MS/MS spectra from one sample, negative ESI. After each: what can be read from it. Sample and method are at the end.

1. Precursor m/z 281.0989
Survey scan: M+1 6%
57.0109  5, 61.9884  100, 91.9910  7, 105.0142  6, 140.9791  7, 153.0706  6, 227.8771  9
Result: Ion formula probably C9H17N2O8-. Eluted at 1.2 min. CE 53.

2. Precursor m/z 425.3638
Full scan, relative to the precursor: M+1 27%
59.0138  100 <C2H3O2->, 73.0295  41 <C3H5O2->, 79.9580  14, 87.0456  42 <C4H7O2->, 91.9894  13, 91.9940  6, 96.9615  26, 98.9573  8, 309.3177  22, 323.3335  10, 337.3475  75 <C23H45O- (C3H4O3 lost)>, 340.7566  7, 365.3452  9, 369.3448  7, 383.3549  28, 425.3645  100 <precursor>
Result: Ion C26H49O4-, likely [M-H]- of C26H50O4; structure open. Eluted at 0.9 min. CE 53.
Structure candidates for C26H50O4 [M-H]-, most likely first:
  0.18 2-(acetyloxy)tetracosanoic acid, CCCCCCCCCCCCCCCCCCCCCCC(OC(C)=O)C(=O)O
  0.04 2-acetyloxy-22-methyltricosanoic acid, CC(=O)OC(CCCCCCCCCCCCCCCCCCCC(C)C)C(=O)O
  0.78 something else

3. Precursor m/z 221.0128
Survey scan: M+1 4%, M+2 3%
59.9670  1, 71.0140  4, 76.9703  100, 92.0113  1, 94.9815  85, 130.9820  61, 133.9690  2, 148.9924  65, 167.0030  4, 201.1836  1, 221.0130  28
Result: Reads as inorganic or metal-containing ion. Eluted at 1.1 min. CE 53.

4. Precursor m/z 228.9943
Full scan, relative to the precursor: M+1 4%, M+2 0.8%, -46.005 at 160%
63.0642  1, 68.9958  100 <CF3->, 69.9992  32, 91.9920  5, 112.9871  17, 113.9904  15, 182.9894  3, 183.9924  7
Result: The ion is C4H3F6O4-. A better scan would help confirm this. Eluted at 1.3 min. CE 53.

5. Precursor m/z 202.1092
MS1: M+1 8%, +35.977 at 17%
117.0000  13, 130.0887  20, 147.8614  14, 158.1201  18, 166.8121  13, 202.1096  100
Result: The ion is C9H16NO4-. A better scan would help confirm this. Eluted at 1.4 min. CE 53.

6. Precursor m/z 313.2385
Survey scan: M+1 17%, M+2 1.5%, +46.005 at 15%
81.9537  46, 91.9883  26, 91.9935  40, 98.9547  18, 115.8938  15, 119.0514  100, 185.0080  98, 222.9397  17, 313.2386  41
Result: Ion formula probably C18H33O4-. Some main peaks are unassigned, so the spectrum may be mixed. Eluted at 1.0 min. CE 53.

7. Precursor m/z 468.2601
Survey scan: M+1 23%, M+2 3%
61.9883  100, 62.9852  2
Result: Ion formula probably C24H38NO8-. Eluted at 1.2 min. CE 53.

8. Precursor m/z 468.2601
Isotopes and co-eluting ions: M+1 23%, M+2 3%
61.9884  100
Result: Ion formula probably C24H38NO8-. A better scan would help confirm this. Eluted at 1.2 min. CE 53.

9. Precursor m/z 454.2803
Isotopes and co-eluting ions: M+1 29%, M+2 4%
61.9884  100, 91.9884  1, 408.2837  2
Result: Ion formula probably C24H40NO7-. A better scan would help confirm this. Eluted at 1.3 min. CE 53.

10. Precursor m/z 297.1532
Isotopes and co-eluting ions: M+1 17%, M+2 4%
79.9577  46, 91.9888  1, 91.9948  1, 119.0517  73, 133.0673  4, 170.0063  3, 183.0131  100 <C8H7O3S->, 184.0208  5, 195.0122  1, 197.0287  8 <C9H9O3S->, 198.0365  1, 216.0114  1, 297.1533  58 <precursor>
Result: [M-H]- of C16H26O3S; a weak lead is 4-decan-3-ylbenzenesulfonic acid, CCCCCCCC(CC)c1ccc(S(=O)(=O)O)cc1 or something close to it. Class: Benzene and substituted derivatives. Eluted at 1.0 min. CE 53.
Structure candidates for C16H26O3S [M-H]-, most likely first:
  0.26 4-decan-3-ylbenzenesulfonic acid, CCCCCCCC(CC)c1ccc(S(=O)(=O)O)cc1
  0.13 4-decan-5-ylbenzenesulfonic acid, CCCCCC(CCCC)c1ccc(S(=O)(=O)O)cc1
  0.10 C10-LAS, CCCCCCC(CCC)c1ccc(S(=O)(=O)O)cc1
  0.09 4-decan-2-ylbenzenesulfonic acid, CCCCCCCCC(C)c1ccc(S(=O)(=O)O)cc1
  0.42 something else

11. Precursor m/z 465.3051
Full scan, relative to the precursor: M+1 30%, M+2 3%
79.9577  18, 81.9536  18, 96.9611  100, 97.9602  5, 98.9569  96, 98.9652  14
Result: [M-H]- of C27H46O4S; best candidate, uncertain: cholesterol sulfate, CC(C)CCCC(C)C1CCC2C3CC=C4CC(OS(=O)(=O)O)CCC4(C)C3CCC12C. Some main peaks are unassigned, so the spectrum may be mixed. Eluted at 0.9 min. CE 53.

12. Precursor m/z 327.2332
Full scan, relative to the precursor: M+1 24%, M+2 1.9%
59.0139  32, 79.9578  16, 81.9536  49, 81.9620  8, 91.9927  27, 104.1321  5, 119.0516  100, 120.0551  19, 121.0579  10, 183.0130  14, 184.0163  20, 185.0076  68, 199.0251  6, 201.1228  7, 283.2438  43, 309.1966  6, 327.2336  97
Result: Ion formula probably C22H31O2-. The call may need more than this one scan. Eluted at 0.9 min. CE 53.

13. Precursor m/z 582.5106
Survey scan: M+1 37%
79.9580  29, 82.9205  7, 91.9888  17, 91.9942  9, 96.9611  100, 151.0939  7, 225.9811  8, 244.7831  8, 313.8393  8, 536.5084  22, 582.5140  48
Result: The ion is C35H68NO5-. A better scan would help confirm this. Some main peaks are unassigned, so the spectrum may be mixed. Eluted at 1.0 min. CE 53.

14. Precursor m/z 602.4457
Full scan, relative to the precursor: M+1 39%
63.9623  1, 79.9577  100, 80.9656  14 <HO3S->, 91.9932  2, 94.9818  1, 336.2234  3, 350.2378  30 <C17H36NO4S->, 364.2531  5 <C18H38NO4S->, 602.4454  13 <precursor>
Result: Ion C33H64NO6S-, likely [M-H]- of C33H65NO6S; structure open. Eluted at 1.0 min. CE 53.
Structure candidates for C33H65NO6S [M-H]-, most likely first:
  0.29 CCCCCCCCC=CCCCCC(O)C(=O)NC(CS(=O)(=O)O)C(O)CCCCCCCCCCCCCC
  0.71 something else

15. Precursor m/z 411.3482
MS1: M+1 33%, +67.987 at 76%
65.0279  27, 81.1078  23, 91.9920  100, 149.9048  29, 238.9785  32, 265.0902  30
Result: Ion formula probably C25H47O4-. A better scan would help confirm this. Some main peaks are unassigned, so the spectrum may be mixed. Eluted at 1.0 min. CE 53.

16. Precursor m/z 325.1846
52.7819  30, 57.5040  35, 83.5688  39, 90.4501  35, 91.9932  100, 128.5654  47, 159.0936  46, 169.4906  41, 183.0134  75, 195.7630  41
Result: The ion is C18H29O3S-. A better scan would help confirm this. Some main peaks are unassigned, so the spectrum may be mixed. The spectrum may be mixed. Eluted at 1.0 min. CE 53.

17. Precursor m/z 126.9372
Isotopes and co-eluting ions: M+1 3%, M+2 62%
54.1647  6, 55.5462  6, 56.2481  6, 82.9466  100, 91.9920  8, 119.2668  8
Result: Reads as inorganic or metal-containing ion. A better scan would help confirm this. Eluted at 1.1 min. CE 53.

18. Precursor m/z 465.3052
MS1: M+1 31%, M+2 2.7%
79.9578  16, 96.9612  100 <HO4S->, 465.3049  18 <precursor>
Result: Likely cholesterol sulfate, CC(C)CCCC(C)C1CCC2C3CC=C4CC(OS(=O)(=O)O)CCC4(C)C3CCC12C or a close isomer (C27H46O4S, [M-H]-). A better scan would help confirm this. Eluted at 0.9 min. CE 53.
Structure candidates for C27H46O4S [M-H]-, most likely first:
  0.38 cholesterol sulfate, CC(C)CCCC(C)C1CCC2C3CC=C4CC(OS(=O)(=O)O)CCC4(C)C3CCC12C
  0.11 5a-cholest-7-en-3b-ol sulfate, CC(C)CCCC(C)C1CCC2C3=CCC4CC(OS(=O)(=O)O)CCC4(C)C3CCC21C
  0.51 something else

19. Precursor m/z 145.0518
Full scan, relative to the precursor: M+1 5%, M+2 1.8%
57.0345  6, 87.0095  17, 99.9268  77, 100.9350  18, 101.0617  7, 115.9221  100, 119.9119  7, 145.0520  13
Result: Ion formula probably C7H5N4-. The call may need more than this one scan. Some main peaks are unassigned, so the spectrum may be mixed. Eluted at 1.4 min. CE 53.

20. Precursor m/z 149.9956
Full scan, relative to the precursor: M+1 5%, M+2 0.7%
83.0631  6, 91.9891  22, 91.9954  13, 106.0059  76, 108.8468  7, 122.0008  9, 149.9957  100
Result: Precursor loses CO to 122.0008, CO2 to 106.0059. Formula: undetermined. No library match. Eluted at 1.1 min. CE 53.

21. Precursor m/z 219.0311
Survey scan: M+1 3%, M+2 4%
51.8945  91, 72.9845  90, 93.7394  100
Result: Reads as inorganic or metal-containing ion. A better scan would help confirm this. Eluted at 1.1 min. CE 53.

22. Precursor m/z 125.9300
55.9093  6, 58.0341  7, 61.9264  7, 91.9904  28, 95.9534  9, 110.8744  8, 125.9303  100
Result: Reads as inorganic or metal-containing ion. A better scan would help confirm this. Eluted at 1.3 min. CE 53.

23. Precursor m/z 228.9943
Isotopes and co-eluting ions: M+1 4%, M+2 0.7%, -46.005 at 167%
68.9959  100 <CF3->, 112.9871  37, 182.9895  10 <C3HF6O2- (CH2O2 lost)>
Result: The ion is C4H3F6O4-. Class: Organooxygen compounds. Eluted at 1.2 min. CE 53.

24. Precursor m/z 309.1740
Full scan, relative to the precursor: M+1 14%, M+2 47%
79.9577  52, 91.9900  11, 95.9531  29, 96.9611  100 <HO4S->, 245.1676  3, 309.1734  23 <precursor>
Result: [M-H]- of C14H30O5S; a weak lead is C12-ae1s (tentative), CCCCCCCCCCCCOCCOS(=O)(=O)O or something close to it. Eluted at 0.9 min. CE 53.
Structure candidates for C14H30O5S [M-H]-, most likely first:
  0.66 C12-ae1s (tentative), CCCCCCCCCCCCOCCOS(=O)(=O)O
  0.34 something else

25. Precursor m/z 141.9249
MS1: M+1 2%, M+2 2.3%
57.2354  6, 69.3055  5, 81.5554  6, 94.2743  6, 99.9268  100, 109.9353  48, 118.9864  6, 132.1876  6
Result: Reads as inorganic or metal-containing ion. A better scan would help confirm this. Eluted at 1.2 min. CE 53.

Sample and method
Organism: Mus musculus
Mass spectrometer: Thermo Q Exactive Orbitrap
Study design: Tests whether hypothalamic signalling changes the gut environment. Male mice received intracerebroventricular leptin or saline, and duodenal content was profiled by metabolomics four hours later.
Treatment: intracerebroventricular leptin
Time: 4 h after injection
Dose: 3 µg per mouse
Material: duodenum intestinal content
Sample metadata: sample source: Intestinal content
Data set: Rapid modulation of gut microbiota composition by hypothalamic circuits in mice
